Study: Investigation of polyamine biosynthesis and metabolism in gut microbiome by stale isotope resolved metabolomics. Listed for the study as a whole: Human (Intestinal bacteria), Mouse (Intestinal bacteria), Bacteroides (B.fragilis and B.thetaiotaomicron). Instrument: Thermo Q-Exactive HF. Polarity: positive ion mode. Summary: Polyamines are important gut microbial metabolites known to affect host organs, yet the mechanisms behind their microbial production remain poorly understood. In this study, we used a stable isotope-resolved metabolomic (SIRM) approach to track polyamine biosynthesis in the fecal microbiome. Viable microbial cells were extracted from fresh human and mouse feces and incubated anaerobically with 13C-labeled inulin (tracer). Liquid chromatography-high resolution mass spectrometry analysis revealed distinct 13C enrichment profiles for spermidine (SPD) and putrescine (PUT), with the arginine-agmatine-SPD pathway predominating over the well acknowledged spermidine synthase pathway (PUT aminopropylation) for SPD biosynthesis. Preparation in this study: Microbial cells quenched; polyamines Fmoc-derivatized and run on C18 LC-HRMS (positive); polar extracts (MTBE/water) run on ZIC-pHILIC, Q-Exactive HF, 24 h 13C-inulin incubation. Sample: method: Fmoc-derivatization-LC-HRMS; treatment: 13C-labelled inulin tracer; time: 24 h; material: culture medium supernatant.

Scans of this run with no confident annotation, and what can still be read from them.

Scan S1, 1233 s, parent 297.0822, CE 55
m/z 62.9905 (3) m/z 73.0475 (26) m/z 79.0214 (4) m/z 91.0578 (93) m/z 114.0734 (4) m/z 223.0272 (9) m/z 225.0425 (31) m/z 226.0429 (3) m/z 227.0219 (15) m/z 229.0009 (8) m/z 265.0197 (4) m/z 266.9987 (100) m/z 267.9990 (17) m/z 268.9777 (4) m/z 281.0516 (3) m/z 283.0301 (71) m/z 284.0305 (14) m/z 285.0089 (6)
Reads as siloxane background ion. Confidence 0.95.

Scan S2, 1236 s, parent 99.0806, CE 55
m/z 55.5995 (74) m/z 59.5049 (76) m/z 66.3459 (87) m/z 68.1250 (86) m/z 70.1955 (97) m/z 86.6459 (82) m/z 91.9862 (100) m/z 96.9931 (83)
The ion is C6H11O+. This scan alone may not settle the call. Some main peaks are unassigned, so the spectrum may be mixed.

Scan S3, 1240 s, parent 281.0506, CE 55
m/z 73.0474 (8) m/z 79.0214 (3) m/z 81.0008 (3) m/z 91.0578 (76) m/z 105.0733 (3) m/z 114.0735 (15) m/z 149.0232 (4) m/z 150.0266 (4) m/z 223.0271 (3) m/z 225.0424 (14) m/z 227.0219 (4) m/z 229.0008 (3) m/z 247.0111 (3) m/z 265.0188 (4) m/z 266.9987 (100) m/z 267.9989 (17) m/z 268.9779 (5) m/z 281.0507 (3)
Reads as siloxane background ion. Confidence 0.95.

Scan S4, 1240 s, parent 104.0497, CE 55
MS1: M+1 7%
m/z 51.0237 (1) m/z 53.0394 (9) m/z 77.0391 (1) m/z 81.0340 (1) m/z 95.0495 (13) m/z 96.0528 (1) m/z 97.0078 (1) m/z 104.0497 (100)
The ion is C7H6N+.

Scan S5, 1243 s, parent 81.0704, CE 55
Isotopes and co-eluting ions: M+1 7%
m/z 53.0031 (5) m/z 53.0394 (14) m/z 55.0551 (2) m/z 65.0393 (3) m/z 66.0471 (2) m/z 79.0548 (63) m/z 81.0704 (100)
Losses from the precursor: C2H4 to 53.0394. Low-mass fragments fit 79.0548 C6H7+.

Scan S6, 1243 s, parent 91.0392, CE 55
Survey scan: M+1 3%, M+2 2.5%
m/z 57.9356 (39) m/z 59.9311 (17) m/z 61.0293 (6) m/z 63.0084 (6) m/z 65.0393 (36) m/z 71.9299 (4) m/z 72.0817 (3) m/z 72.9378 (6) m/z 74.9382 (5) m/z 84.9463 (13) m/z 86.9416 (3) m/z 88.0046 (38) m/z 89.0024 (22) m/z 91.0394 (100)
Losses from the precursor: C2H4 to 63.0084, CH2O to 61.0293.

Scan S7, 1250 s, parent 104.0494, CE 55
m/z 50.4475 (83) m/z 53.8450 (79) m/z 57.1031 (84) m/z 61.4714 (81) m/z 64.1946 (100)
The ion is C7H6N+. This scan alone may not settle the call. Some main peaks are unassigned, so the spectrum may be mixed.

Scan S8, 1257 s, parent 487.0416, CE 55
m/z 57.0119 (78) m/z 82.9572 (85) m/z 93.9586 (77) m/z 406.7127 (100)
Reads as inorganic or metal-containing ion. Confidence 0.65.

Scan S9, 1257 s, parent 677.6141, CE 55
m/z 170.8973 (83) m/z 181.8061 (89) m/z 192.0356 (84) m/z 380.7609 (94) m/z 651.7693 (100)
Reads as inorganic or metal-containing ion. Confidence 0.65.

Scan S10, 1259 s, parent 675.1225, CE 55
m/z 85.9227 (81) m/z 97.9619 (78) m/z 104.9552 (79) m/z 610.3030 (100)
Reads as inorganic or metal-containing ion. Confidence 0.65.

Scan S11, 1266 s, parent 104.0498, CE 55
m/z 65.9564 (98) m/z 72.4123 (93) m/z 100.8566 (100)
The ion is C7H6N+. This scan alone may not settle the call. Some main peaks are unassigned, so the spectrum may be mixed.

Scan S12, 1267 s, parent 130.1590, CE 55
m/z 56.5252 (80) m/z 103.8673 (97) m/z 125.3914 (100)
The ion is C8H20N+. This scan alone may not settle the call. Some main peaks are unassigned, so the spectrum may be mixed.

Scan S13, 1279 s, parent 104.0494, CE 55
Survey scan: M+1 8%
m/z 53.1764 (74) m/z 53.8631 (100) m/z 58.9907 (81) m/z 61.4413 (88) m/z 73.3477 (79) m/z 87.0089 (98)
The ion is C7H6N+. This scan alone may not settle the call. Some main peaks are unassigned, so the spectrum may be mixed.

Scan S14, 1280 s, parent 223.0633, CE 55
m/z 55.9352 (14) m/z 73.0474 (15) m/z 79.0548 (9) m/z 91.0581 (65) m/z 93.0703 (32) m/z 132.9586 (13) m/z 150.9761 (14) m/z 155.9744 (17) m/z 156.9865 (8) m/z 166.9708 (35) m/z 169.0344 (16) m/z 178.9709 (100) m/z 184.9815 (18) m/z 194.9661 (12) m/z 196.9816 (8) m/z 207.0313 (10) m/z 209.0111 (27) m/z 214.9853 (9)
Low-mass fragments fit 93.0703 C7H9+, 79.0548 C6H7+.

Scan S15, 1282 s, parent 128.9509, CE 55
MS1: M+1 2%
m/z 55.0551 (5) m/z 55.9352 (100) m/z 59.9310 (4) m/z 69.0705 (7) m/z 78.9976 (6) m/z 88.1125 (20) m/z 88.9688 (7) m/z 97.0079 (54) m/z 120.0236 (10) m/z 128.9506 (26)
Probably not a sample metabolite as such: iron adduct ion, FeC2H3NO2+. Confidence 0.97.

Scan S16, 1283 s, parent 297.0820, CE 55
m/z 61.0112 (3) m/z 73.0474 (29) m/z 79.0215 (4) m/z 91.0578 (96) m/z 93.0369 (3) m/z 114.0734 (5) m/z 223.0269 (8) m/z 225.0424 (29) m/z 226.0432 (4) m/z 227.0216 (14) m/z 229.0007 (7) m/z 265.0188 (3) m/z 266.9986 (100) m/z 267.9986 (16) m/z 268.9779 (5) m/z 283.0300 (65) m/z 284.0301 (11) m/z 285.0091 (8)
Reads as siloxane background ion. Confidence 0.95.

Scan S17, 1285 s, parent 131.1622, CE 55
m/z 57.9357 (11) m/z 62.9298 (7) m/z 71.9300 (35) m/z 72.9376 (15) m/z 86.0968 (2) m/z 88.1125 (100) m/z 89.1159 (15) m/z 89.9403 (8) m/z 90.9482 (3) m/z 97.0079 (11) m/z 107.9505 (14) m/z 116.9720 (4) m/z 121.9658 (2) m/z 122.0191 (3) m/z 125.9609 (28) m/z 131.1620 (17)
The ion is C8H20N+. The selected precursor is its M+1 isotope peak. The spectrum may be mixed.

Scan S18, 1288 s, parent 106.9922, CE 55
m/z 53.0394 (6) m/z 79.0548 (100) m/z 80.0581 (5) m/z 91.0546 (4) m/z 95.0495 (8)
No annotation. The spectrum may be mixed.

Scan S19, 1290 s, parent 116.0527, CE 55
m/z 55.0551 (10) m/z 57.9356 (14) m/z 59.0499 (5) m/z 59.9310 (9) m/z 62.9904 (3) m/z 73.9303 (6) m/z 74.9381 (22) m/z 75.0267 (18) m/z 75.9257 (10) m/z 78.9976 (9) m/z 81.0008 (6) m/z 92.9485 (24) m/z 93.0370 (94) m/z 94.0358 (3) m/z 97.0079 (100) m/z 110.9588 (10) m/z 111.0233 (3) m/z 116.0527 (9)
Fragment formulas: 75.0267 C3H7S+, 55.0551 C4H7+. Ion formula probably C5H10NS+. Some main peaks are unassigned, so the spectrum may be mixed.

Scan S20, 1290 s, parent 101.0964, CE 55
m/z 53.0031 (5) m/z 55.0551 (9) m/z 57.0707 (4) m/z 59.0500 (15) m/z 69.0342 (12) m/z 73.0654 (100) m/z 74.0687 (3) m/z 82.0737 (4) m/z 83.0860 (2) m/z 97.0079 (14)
Losses from the precursor: C2H4 to 73.0654. Ion formula probably C6H13O+. Confidence 0.90. The spectrum may be mixed.
Structure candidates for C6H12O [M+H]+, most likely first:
  2-Methylpentanal, CCCC(C)C=O 18%
  2-Hexanone, CCCCC(C)=O 10%
  2-ethyl-2-methylcyclopropan-1-ol, CCC1(C)CC1O 5%
  1-ethoxy-2-methylcyclopropane, CCOC1CC1C 3%
  not listed 64%

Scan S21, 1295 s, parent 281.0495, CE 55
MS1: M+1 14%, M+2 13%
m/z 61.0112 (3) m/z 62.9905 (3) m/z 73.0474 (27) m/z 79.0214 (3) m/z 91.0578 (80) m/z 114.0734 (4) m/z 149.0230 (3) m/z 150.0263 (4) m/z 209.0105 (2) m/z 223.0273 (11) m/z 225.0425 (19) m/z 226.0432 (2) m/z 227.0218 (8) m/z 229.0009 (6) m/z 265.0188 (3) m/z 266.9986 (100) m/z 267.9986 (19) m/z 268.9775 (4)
Reads as siloxane background ion. Confidence 0.95.

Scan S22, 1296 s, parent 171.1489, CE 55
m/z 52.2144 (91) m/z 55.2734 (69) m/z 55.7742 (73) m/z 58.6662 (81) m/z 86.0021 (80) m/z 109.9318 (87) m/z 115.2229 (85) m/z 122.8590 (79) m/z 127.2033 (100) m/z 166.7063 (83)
The ion is C9H19N2O+. This scan alone may not settle the call. Some main peaks are unassigned, so the spectrum may be mixed.

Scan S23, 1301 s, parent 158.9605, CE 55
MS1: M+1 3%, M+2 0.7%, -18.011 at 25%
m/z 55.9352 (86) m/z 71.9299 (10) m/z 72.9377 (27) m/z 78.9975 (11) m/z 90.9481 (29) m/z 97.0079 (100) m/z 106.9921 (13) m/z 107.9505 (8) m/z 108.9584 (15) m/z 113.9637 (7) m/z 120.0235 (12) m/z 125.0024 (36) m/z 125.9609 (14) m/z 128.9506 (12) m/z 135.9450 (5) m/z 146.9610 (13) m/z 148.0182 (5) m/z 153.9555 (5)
Reads as inorganic or metal-containing ion. Confidence 0.80.

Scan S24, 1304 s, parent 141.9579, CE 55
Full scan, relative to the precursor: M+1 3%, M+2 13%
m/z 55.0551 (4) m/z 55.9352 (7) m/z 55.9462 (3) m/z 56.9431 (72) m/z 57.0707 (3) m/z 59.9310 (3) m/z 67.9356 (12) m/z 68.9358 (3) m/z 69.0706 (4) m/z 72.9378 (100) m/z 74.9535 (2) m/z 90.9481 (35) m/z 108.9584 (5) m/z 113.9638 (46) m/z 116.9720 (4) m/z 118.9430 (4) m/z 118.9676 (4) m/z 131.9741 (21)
Reads as inorganic or metal-containing ion. Confidence 0.80.

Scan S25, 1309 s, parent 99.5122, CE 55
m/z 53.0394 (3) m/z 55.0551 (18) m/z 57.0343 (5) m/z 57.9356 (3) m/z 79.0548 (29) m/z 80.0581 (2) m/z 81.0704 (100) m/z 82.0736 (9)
Unknown. The spectrum may be mixed.
